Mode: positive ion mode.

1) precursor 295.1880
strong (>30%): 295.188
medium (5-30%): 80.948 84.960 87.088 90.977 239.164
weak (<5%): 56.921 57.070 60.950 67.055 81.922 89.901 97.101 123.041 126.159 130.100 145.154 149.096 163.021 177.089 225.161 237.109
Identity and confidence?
By mass alone: 97.101 C7H13+, 67.055 C5H7+, 57.070 C4H9+. No formula scored well. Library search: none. Retention 7.0 min.

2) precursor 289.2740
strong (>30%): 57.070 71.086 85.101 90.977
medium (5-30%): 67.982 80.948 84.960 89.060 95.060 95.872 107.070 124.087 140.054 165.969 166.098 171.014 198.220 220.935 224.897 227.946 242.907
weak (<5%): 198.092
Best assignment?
Tentative composition C17H37O3+. The call may need more than this one scan. (p = 0.55). Retention 7.1 min.
Peaks:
  m/z 107.070 C4H11O3+ (C13H26 lost)
  m/z 85.101 C6H13+
  m/z 71.086 C5H11+
  m/z 57.070 C4H9+

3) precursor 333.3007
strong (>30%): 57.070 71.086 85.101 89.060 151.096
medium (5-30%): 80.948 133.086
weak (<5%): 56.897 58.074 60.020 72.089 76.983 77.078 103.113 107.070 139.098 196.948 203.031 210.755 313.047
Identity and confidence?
Tentatively 2-[2-(2-tridecoxyethoxy)ethoxy]ethanol, CCCCCCCCCCCCCOCCOCCOCCO or a related isomer (C19H40O4, [M+H]+). Likely class: Organooxygen compounds. (p = 0.64). Retention 7.2 min.
Candidates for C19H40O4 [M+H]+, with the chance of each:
  2-[2-(2-tridecoxyethoxy)ethoxy]ethanol, CCCCCCCCCCCCCOCCOCCOCCO (0.64)
  2-[2-[2-(11-methyldodecoxy)ethoxy]ethoxy]ethanol, CC(C)CCCCCCCCCCOCCOCCOCCO (0.04)
  other (0.32)
Peaks:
  m/z 151.096 C6H15O4+ (C13H26 lost)
  m/z 107.070 C4H11O3+
  m/z 85.101 C6H13+
  m/z 71.086 C5H11+
  m/z 57.070 C4H9+

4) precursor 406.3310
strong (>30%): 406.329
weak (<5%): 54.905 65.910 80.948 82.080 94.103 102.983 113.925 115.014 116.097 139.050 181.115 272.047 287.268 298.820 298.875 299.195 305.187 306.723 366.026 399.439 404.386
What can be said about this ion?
Tentative composition C23H45NNaO3+. Another ion of the same compound would help confirm this. Retention 7.3 min.

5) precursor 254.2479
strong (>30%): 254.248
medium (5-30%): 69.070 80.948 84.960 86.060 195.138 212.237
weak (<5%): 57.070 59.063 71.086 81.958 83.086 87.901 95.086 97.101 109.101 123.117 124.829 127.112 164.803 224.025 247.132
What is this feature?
C16H32NO+; most likely C16H31NO as [M+H]+. No structure assigned. (p = 0.71). Retention 7.4 min.
Peaks:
  m/z 254.248 precursor
  m/z 212.237 C14H30N+ (C2H2O lost)
  m/z 127.112 C8H15O+ (C8H17N lost)
  m/z 123.117 C9H15+ (C7H17NO lost)
  m/z 109.101 C8H13+ (C8H19NO lost)
  m/z 97.101 C7H13+ (C9H19NO lost)
  m/z 95.086 C7H11+ (C9H21NO lost)
  m/z 86.060 C4H8NO+ (C12H24 lost)
  m/z 83.086 C6H11+ (C10H21NO lost)
  m/z 71.086 C5H11+ (C11H21NO lost)
  m/z 69.070 C5H9+ (C11H23NO lost)
  m/z 57.070 C4H9+ (C12H23NO lost)

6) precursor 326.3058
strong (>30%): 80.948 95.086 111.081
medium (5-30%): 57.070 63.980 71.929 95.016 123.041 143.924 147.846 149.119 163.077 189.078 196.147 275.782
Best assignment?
Ion formula C20H40NO2+; adduct and structure open. Retention 7.4 min.

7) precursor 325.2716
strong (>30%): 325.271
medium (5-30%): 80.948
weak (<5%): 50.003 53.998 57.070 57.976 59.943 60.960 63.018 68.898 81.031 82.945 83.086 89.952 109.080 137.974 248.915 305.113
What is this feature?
By mass alone: 83.086 C6H11+, 57.070 C4H9+. No formula scored well. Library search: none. Retention 7.4 min.

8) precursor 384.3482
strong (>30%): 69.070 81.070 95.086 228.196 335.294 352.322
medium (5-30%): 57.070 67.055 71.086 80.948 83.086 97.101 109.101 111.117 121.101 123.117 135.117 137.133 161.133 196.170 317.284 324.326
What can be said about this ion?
C23H46NO3+; most likely C23H45NO3 as [M+H]+. No structure assigned. (p = 0.71). Retention 7.4 min.
Peaks:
  m/z 352.322 C22H42NO2+ (CH4O lost)
  m/z 335.294 C22H39O2+ (CH7NO lost)
  m/z 324.326 C21H42NO+ (C2H4O2 lost)
  m/z 317.284 C22H37O+ (CH9NO2 lost)
  m/z 228.196 C13H26NO2+ (C10H20O lost)
  m/z 196.170 C12H22NO+ (C11H24O2 lost)
  m/z 161.133 C12H17+
  m/z 137.133 C10H17+
  m/z 135.117 C10H15+
  m/z 123.117 C9H15+
  m/z 121.101 C9H13+
  m/z 111.117 C8H15+
  m/z 109.101 C8H13+
  m/z 97.101 C7H13+
  m/z 95.086 C7H11+
  m/z 83.086 C6H11+
  m/z 81.070 C6H9+
  m/z 71.086 C5H11+
  m/z 69.070 C5H9+
  m/z 67.055 C5H7+
  m/z 57.070 C4H9+

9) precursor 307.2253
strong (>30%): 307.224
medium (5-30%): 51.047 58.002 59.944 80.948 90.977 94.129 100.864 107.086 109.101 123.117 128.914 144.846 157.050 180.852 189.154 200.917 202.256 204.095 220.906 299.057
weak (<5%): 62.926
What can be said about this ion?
By mass alone: 123.117 C9H15+, 109.101 C8H13+, 107.086 C8H11+. No formula scored well. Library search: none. Retention 7.4 min.

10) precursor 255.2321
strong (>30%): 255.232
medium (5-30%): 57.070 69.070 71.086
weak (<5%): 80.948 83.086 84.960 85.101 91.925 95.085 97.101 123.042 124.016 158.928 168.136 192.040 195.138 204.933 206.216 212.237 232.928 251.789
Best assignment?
C16H31O2+; most likely C16H30O2 as [M+H]+. No structure assigned. Retention 7.5 min.

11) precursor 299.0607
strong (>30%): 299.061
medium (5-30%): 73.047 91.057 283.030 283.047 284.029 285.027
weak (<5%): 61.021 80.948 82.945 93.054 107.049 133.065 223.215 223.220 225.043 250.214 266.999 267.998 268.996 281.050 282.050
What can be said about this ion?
Neutral losses: H2O to 281.050. By mass alone: 93.054 C3H9O3+. No formula scored well. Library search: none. Retention 7.5 min.

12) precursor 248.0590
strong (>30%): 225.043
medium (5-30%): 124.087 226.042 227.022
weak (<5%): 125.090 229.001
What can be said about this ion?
Likely siloxane background ion. (p = 0.95). Retention 7.5 min.

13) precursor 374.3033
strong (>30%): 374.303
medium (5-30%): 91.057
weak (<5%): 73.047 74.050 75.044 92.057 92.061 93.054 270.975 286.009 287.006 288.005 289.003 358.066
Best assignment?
Ion formula C22H41NNaO2+; adduct and structure open. Another ion of the same compound would help confirm this. Retention 7.5 min.

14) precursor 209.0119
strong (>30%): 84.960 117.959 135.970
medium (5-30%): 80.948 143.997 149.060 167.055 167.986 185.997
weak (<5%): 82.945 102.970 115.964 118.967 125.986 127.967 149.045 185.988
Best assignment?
Likely inorganic or metal-containing ion. (p = 0.80). Retention 7.6 min.

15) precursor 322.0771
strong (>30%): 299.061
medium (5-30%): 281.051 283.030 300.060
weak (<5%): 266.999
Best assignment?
Likely siloxane background ion. (p = 0.95). Retention 7.6 min.

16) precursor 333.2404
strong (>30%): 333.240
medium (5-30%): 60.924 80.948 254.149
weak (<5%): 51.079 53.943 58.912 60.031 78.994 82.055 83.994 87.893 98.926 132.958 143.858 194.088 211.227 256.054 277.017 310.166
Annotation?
Tentative composition C19H34NaO3+. Another ion of the same compound would help confirm this. Retention 7.8 min.

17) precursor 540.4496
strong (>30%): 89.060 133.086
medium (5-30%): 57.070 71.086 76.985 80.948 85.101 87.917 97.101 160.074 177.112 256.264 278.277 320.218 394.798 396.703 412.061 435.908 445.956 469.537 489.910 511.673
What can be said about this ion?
C28H62NO8+; most likely C28H58O8 as [M+NH4]+. No structure assigned. Likely class: Organooxygen compounds. (p = 0.76). Retention 7.8 min.
Candidates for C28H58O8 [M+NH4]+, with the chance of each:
  CCCCCCCCCCCCCCOCCOCCOCCOCCOCCOCCOCCO (0.44)
  CCCCCCCCCCOCCOCCOCCOCCOCCOCCOCCOCCCC (0.07)
  CCCCCCCCOCCOCCOCCOCCOCCOCCOCCOCCCCCC (0.04)
  CCCCCCCOCCOCCOCCOCCOCCOCCOCCOCCCCCCC (0.03)
  other (0.42)
Peaks:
  m/z 256.264 C16H34NO+
  m/z 97.101 C7H13+
  m/z 85.101 C6H13+
  m/z 71.086 C5H11+
  m/z 57.070 C4H9+

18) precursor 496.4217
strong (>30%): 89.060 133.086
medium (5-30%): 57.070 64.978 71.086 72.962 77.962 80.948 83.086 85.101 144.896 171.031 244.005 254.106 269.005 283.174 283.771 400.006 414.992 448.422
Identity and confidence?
Tentatively 3,6,9,12,15,18-Hexaoxadotriacontan-1-ol, CCCCCCCCCCCCCCOCCOCCOCCOCCOCCOCCO or a related isomer (C26H54O7, [M+NH4]+). Likely class: Organooxygen compounds. (p = 0.55). Retention 7.9 min.
Candidates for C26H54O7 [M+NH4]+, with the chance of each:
  3,6,9,12,15,18-Hexaoxadotriacontan-1-ol, CCCCCCCCCCCCCCOCCOCCOCCOCCOCCOCCO (0.55)
  other (0.45)
Peaks:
  m/z 283.174 C12H27O7+
  m/z 85.101 C6H13+
  m/z 83.086 C6H11+
  m/z 71.086 C5H11+
  m/z 57.070 C4H9+

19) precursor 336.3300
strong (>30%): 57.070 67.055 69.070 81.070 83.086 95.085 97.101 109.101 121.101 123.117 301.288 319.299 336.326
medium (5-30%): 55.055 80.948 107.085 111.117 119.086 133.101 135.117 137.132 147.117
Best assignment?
By mass alone: 135.117 C10H15+, 133.101 C10H13+, 123.117 C9H15+, 121.101 C9H13+, 119.086 C9H11+, 111.117 C8H15+, 109.101 C8H13+, 107.085 C8H11+, 97.101 C7H13+, 95.085 C7H11+, 83.086 C6H11+, 81.070 C6H9+, 69.070 C5H9+, 67.055 C5H7+, 57.070 C4H9+, 55.055 C4H7+. No formula scored well. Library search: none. Retention 7.9 min.

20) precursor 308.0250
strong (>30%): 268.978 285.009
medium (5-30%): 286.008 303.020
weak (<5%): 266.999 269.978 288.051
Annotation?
Likely siloxane background ion. (p = 0.95). Retention 8.2 min.

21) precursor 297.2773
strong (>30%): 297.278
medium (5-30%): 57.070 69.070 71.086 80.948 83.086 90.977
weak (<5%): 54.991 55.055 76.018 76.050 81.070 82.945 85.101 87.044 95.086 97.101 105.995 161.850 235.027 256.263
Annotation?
C19H37O2+; most likely C19H36O2 as [M+H]+. No structure assigned. Retention 8.5 min.

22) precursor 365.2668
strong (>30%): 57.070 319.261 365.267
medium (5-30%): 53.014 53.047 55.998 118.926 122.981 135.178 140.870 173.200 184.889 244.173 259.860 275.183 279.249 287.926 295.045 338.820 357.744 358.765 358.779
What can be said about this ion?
Neutral losses: CH2O2 to 319.261. By mass alone: 57.070 C4H9+, 53.014 C2HN2+. No formula scored well. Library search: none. Retention 8.6 min.

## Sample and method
Instrument: Q Exactive
Run details: material: cholic acid conjugated with Phe; method: C18 reverse phase, positive ESI, Q Exactive; run type: standard
Title: ONR Primary Bile acids
Accession: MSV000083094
